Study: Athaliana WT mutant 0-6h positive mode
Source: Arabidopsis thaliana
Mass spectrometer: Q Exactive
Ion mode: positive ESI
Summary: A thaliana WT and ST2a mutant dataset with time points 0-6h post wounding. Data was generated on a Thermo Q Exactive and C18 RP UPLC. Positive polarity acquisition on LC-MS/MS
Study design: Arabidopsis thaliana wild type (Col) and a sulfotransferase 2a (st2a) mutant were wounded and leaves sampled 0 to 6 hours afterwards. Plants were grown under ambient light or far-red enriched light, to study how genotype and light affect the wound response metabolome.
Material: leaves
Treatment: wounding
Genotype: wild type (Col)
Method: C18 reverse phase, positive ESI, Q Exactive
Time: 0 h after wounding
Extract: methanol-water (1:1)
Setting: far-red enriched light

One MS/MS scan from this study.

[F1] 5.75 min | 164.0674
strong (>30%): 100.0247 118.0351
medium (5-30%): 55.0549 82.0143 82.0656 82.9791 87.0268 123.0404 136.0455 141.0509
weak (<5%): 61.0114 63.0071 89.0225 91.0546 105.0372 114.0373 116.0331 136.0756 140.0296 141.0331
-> Reads as magnesium adduct ion (MgC8H12O2+). This scan alone may not settle the call. Estimated probability 0.72.
